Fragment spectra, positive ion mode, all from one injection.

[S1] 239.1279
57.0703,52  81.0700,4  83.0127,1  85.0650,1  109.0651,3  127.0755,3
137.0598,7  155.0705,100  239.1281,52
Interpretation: [M+H]+ of C13H18O4; best candidate, uncertain: CCC(C)C(=O)C(C)c1cc(=O)c(C)c(O)o1. It comes off at 16.1 min.
Structure candidates for C13H18O4 [M+H]+, most likely first: CCC(C)C(=O)C(C)c1cc(=O)c(C)c(O)o1: 64%; CCC(C)C(=O)OC1C(=O)OC2C=CCCC21: 10%; 4-hydroxy-3,5-dimethyl-6-(3-methyl-2-oxopentyl)pyran-2-one, CCC(C)C(=O)Cc1oc(=O)c(C)c(O)c1C: 4%; not listed: 22%

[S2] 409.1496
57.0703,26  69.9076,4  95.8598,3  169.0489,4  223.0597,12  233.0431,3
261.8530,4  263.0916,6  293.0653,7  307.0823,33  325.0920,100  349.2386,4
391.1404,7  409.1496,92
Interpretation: Fragments: 325.0920 C15H17O8+, 307.0823 C15H15O7+, 57.0703 C4H9+. Ion C20H25O9+, likely [M+H]+ of C20H24O9; structure open. It comes off at 16.2 min.

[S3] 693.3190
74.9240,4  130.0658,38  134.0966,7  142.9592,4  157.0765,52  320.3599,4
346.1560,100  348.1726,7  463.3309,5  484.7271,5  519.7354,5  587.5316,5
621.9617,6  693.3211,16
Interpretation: Fragments: 346.1560 C21H20N3O2+, 157.0765 C10H9N2+, 134.0966 C9H12N+, 130.0658 C9H8N+. [M+H]+ of C42H40N6O4; a weak lead is Cc1ccc(CC2NC(=O)C3CC4(C56CC7C(=O)NC(Cc8ccc(C)cc8)C(=O)N7C5Nc5ccccc56)c5ccccc5NC4N3C2=O)cc1 or something close to it. Class: Indoles and derivatives. It comes off at 16.9 min.
Structure candidates for C42H40N6O4 [M+H]+, most likely first: Ditryptophenaline, CN1C(=O)C2CC3(C45CC6C(=O)N(C)C(Cc7ccccc7)C(=O)N6C4Nc4ccccc45)c4ccccc4NC3N2C(=O)C1Cc1ccccc1: 10%; Cc1ccccc1CC1NC(=O)C2CC3(C45CC6C(=O)NC(Cc7ccccc7C)C(=O)N6C4Nc4ccccc45)c4ccccc4NC3N2C1=O: 5%; Cc1ccc(CC2NC(=O)C3CC4(C56CC7C(=O)NC(Cc8ccc(C)cc8)C(=O)N7C5Nc5ccccc56)c5ccccc5NC4N3C2=O)cc1: 3%; Cc1cccc(CC2NC(=O)C3CC4(C56CC7C(=O)NC(Cc8cccc(C)c8)C(=O)N7C5Nc5ccccc56)c5ccccc5NC4N3C2=O)c1 (in silico): 3%; not listed: 79%

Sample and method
Organism or sample type: Camellia sinensis
MS platform: Thermo Q-Exactive Focus
Material: dark tea leaves
Project: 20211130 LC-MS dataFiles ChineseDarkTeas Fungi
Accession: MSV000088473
